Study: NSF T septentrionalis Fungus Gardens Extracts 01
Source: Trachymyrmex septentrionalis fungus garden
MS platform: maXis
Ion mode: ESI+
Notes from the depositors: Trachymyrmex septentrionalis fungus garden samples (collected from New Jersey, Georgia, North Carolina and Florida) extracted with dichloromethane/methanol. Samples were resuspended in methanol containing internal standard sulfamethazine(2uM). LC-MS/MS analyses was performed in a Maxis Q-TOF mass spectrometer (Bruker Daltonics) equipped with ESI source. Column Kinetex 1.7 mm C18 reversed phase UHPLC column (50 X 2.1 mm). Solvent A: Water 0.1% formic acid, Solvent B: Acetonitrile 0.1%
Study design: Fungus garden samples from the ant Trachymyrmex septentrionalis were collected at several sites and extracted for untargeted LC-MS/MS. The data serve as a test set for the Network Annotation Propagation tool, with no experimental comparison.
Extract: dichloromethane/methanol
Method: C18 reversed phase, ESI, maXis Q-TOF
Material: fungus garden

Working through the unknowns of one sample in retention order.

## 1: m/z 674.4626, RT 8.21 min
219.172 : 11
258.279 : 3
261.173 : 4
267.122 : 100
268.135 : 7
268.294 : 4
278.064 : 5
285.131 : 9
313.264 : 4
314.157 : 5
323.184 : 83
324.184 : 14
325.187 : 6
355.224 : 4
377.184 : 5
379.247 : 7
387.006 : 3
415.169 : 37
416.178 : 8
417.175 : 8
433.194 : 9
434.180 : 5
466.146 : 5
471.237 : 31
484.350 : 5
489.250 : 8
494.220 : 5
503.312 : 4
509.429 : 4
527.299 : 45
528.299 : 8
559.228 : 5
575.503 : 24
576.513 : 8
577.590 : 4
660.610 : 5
Tentative composition C39H64NO8+. This ion alone may not settle the call. (p = 0.82).
Annotated peaks: 267.122 C14H19O5+; 278.064 C13H12NO6+; 323.184 C18H27O5+; 379.247 C22H35O5+; 434.180 C22H28NO8+; 489.250 C27H37O8+

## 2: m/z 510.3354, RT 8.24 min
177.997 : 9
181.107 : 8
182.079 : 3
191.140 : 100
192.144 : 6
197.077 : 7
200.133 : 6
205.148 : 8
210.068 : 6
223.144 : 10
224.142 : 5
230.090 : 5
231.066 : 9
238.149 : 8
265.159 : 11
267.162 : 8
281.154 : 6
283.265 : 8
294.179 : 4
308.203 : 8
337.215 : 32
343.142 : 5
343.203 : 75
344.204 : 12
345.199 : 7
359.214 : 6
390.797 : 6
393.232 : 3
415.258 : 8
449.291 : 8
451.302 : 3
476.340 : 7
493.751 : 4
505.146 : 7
Tentative composition C35H44NO2+. This scan alone may not settle the call.

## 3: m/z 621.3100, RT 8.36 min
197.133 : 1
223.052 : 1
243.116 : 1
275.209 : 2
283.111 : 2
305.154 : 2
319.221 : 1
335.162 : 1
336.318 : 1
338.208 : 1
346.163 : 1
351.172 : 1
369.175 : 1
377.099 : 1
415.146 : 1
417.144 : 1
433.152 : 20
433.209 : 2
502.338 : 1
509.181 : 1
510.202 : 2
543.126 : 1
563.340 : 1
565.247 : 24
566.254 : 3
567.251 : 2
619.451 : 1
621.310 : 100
Tentative composition C33H51O7P2+. The call may need more than this one scan. (p = 0.60).
Annotated peaks: 197.133 C15H17+; 223.052 C11H12O3P+; 243.116 C19H15+; 283.111 C21H15O+; 305.154 C21H21O2+; 351.172 C19H28O4P+; 369.175 C19H31O3P2+; 433.152 C19H31O7P2+; 565.247 C29H43O7P2+; 566.254 C29H44O7P2+•; 621.310 precursor

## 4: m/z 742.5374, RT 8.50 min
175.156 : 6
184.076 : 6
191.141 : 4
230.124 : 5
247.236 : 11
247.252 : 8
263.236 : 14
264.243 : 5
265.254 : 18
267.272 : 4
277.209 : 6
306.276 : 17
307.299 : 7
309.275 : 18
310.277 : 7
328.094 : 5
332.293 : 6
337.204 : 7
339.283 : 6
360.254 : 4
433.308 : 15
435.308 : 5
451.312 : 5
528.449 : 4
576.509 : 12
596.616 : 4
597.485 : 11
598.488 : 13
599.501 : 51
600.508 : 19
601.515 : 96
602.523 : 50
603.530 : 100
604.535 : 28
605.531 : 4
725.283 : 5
Ion formula C41H77NO8P+; adduct and structure open. This scan alone may not settle the call.

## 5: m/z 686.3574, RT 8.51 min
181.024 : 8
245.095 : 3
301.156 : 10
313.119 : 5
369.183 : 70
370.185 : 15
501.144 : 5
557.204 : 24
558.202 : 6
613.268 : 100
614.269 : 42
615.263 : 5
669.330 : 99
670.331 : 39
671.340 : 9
Ion C34H58NO9P2+, likely [M+NH4]+ of C34H54O9P2; structure open. (p = 0.75).
Annotated peaks: 301.156 C15H26O4P+; 313.119 C15H22O5P+; 501.144 C22H31O9P2+; 557.204 C26H39O9P2+; 558.202 C25H38NO9P2+; 613.268 C30H47O9P2+; 669.330 C34H55O9P2+

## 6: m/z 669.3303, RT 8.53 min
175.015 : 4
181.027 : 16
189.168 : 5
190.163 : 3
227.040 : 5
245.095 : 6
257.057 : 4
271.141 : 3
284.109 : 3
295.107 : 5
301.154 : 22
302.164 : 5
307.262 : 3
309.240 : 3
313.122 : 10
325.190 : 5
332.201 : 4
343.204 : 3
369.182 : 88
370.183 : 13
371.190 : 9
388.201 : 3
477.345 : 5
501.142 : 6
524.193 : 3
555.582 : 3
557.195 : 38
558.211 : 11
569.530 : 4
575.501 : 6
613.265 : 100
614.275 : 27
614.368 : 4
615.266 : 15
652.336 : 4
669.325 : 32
Tentative composition C34H55O9P2+. This ion alone may not settle the call.

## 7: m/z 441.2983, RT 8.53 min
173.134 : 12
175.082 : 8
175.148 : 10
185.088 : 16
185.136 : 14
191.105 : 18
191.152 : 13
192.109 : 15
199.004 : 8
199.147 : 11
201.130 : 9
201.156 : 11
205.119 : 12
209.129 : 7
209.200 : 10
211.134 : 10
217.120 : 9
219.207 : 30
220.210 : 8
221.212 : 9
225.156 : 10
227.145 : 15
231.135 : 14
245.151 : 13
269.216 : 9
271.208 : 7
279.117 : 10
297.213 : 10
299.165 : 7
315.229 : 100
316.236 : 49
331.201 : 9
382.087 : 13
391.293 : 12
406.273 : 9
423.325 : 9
Tentative composition C28H41O4+. This scan alone may not settle the call. Much of the strong signal is not assigned to this ion.

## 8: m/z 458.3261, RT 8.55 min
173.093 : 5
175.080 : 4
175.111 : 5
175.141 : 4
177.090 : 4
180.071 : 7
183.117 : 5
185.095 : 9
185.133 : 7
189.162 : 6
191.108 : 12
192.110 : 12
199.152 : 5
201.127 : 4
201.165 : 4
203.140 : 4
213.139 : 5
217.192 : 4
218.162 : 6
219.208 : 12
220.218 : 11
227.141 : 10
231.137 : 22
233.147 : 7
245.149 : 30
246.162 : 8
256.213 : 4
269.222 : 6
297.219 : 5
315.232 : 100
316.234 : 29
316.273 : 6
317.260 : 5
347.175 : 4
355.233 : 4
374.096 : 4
Tentative composition C28H44NO4+. This scan alone may not settle the call. (p = 0.80).
Annotated peaks: 175.111 C12H15O+; 183.117 C14H15+; 185.095 C13H13O+; 185.133 C14H17+; 231.137 C15H19O2+; 315.232 C21H31O2+
Ranked candidates for C28H40O4 [M+NH4]+: Jiangxienone, CC(C)C(C)C=CC(C)C1CCC2C(=CC(=O)OC3(C)CCC=CC3=O)C(=O)CCC21C (14%); something else (86%)
